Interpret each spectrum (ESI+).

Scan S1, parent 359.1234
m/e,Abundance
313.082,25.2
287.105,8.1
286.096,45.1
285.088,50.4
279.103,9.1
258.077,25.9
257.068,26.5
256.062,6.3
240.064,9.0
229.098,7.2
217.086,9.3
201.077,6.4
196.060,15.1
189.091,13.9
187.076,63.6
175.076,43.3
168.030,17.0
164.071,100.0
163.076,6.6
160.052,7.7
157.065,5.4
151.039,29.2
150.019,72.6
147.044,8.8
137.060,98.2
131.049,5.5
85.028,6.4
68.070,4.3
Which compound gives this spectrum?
Probably not a sample metabolite as such: calcium adduct ion, CaC12H23N4O6+. Confidence 0.56. Observed at 3.7 min.

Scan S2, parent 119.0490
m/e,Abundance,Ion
119.050,7.6,C8H7O+ precursor
111.044,1.2,
93.972,1.3,
91.055,100.0,C7H7+ (CO lost)
75.023,1.8,
65.039,68.6,C5H5+ (C3H2O lost)
60.076,13.5,
59.930,3.3,
59.073,8.1,
59.069,18.9,
59.062,2.8,
58.065,17.6,
What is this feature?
The ion is C8H7O+. Confidence 0.99. Observed at 3.8 min.
Ranked candidates: 0.30 Phenylacetic acid, O=C(O)Cc1ccccc1 as [M+H-H2O]+; 0.14 Benzofuran, c1ccc2occc2c1 as [M+H]+; 0.56 none of these

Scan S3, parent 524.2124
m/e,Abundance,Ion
520.869,5.1,
362.161,17.0,C19H24NO6+
345.174,7.0,
345.134,63.8,C19H21O6+
327.123,62.1,C19H19O5+
315.123,49.5,C18H19O5+
295.099,15.2,
210.089,9.0,
209.082,10.7,
205.085,6.2,C12H13O3+
194.093,7.3,
193.086,54.2,C11H13O3+
192.078,83.2,C11H12O3+•
191.070,100.0,C11H11O3+
182.152,5.7,
182.095,7.4,
181.086,19.5,C10H13O3+
180.079,7.5,
179.071,15.5,C10H11O3+
173.060,5.6,C11H9O2+
167.071,15.0,C9H11O3+
161.060,75.2,C10H9O2+
149.061,7.7,
144.159,5.1,
133.065,5.5,C9H9O+
127.039,8.1,C6H7O3+
123.044,14.0,C7H7O2+
85.028,30.0,C4H5O2+
Annotation?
Likely formula C25H33NO11 ([M+H]+, ion C25H34NO11+). Confidence 0.85. Observed at 3.3 min.

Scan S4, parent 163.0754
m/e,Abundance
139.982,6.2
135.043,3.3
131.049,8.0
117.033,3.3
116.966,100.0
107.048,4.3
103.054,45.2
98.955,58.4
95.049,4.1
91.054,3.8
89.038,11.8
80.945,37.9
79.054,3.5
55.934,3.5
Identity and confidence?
The ion is C10H11O2+. Some main peaks are unassigned, so the spectrum may be mixed. Observed at 3.8 min.

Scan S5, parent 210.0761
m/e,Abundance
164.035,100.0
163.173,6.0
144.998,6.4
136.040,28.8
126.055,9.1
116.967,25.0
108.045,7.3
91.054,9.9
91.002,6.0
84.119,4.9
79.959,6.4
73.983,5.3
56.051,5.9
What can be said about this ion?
Best ion formula, uncertain: C10H12NO4+. Observed at 3.6 min.

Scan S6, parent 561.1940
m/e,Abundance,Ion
561.195,51.3,C26H34NaO12+ precursor
454.691,5.8,
399.142,100.0,
381.115,5.3,C16H22NaO9+
365.120,18.7,C16H22NaO8+
351.105,27.9,C15H20NaO8+
337.090,10.6,C14H18NaO8+
315.105,8.8,C12H20NaO8+
219.063,13.5,C10H12NaO4+
203.054,6.5,
202.060,16.4,C10H11NaO3+•
175.036,7.1,C8H8NaO3+
147.044,81.5,C9H7O2+
119.049,6.3,C8H7O+
What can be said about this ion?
Tentatively COc1cc(C(O)C(CO)Oc2ccc(C=CCOC3OC(CO)C(O)C(O)C3O)cc2OC)ccc1O or a related isomer (C26H34O12, [M+Na]+). Confidence 0.51. Observed at 3.8 min.

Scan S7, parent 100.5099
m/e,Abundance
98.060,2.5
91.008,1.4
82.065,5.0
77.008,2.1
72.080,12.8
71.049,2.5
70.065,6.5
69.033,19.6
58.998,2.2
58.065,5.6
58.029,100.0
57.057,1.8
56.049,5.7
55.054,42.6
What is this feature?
Formula: undetermined. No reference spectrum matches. Observed at 3.4 min.

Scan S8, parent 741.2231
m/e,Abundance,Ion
595.175,9.1,
579.181,1.9,
577.165,1.7,
475.131,5.1,
433.120,100.0,
433.047,2.9,
433.015,2.7,
415.109,78.7,C14H23O14+
415.044,2.3,
415.014,1.6,
397.098,41.8,C14H21O13+
379.088,8.8,C14H19O12+
367.087,14.8,C13H19O12+
351.091,2.7,
349.073,1.0,
343.086,4.8,C11H19O12+
337.076,13.3,C12H17O11+
313.076,54.7,C10H17O11+
313.033,2.3,
313.011,1.1,
295.065,6.7,C10H15O10+
283.065,8.6,C9H15O10+
271.065,4.0,C8H15O10+
85.029,1.3,
What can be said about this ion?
The ion is C33H41O19+. Likely class: Flavonoids. Confidence 0.98. Observed at 3.7 min.

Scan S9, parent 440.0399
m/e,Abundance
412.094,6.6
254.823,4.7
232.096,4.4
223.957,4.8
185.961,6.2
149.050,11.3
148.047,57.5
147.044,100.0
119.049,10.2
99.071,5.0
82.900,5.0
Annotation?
Ranked ion formulas (unconfirmed): C16H14N3O10S+ 0.36. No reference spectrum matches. Observed at 3.8 min.

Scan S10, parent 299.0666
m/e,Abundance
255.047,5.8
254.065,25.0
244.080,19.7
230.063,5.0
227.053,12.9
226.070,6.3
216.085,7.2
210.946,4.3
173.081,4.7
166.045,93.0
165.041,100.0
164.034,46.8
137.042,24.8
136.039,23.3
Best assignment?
Best ion formula, uncertain: C15H11N2O5+. A better scan would help confirm this. Some main peaks are unassigned, so the spectrum may be mixed. Observed at 3.8 min.

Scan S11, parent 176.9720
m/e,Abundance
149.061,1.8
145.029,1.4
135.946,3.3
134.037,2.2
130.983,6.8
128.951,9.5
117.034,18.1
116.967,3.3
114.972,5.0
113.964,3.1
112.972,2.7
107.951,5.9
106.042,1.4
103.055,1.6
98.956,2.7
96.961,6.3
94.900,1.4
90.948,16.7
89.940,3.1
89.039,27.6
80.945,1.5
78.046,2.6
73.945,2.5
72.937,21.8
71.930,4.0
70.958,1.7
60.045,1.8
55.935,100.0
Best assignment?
Reads as inorganic or metal-containing ion. Confidence 0.80. Observed at 3.5 min.

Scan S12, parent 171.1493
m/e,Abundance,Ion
142.146,7.4,
126.956,6.0,
125.042,9.3,
124.039,5.0,
118.955,4.3,
113.107,32.7,C6H13N2+ (C3H6O lost)
100.112,50.8,C6H14N+ (C3H5NO lost)
97.007,11.4,
96.080,7.5,C6H10N+ (C3H9NO lost)
89.071,13.2,C3H9N2O+ (C6H10 lost)
88.952,8.0,
83.085,16.3,C6H11+ (C3H8N2O lost)
78.997,17.9,
73.028,4.0,
72.080,15.8,C4H10N+ (C5H9NO lost)
72.044,100.0,C3H6NO+ (C6H13N lost)
70.942,8.6,
70.065,4.3,C4H8N+
55.054,49.5,C4H7+
53.939,40.2,
Best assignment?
Likely formula C9H18N2O ([M+H]+, ion C9H19N2O+). Confidence 0.77. Observed at 3.6 min.

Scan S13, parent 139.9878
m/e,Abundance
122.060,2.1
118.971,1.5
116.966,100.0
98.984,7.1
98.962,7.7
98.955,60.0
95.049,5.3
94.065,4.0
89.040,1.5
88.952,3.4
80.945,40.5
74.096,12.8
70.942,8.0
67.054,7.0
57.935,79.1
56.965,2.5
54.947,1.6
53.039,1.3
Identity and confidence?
Reads as inorganic or metal-containing ion. Confidence 0.80. Observed at 3.7 min.

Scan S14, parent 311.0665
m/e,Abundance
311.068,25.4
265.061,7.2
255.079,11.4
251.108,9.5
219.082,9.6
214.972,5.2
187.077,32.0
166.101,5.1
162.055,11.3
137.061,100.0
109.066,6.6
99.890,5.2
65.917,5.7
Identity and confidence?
Best ion formula, uncertain: C16H11N2O5+. A better scan would help confirm this. Observed at 3.7 min.

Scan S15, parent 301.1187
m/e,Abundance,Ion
273.167,2.3,
256.097,9.8,
228.102,4.2,C14H14NO2+ (C2H3NO2 lost)
175.064,3.0,
164.035,4.3,C8H6NO3+
149.047,8.9,
148.039,100.0,C8H6NO2+
137.060,23.2,C8H9O2+
129.102,9.8,
125.158,2.2,
123.043,2.5,
121.065,5.9,C8H9O+
120.044,11.5,C7H6NO+
91.054,3.5,
89.091,2.3,
86.096,6.7,
84.081,2.6,
72.081,8.1,C4H10N+
67.913,2.4,
What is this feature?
Best ion formula, uncertain: C16H17N2O4+. Confidence 0.78. Observed at 3.5 min.

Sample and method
Organism: Piper
MS platform: Orbitrap ID-X
Preparation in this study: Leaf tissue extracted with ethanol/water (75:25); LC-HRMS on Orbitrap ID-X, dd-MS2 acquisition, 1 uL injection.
Extract: ethanol/water 75:25
Material: leaf
Method: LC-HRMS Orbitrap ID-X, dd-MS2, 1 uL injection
Data set: Piper Plants LC-HRMS Screening
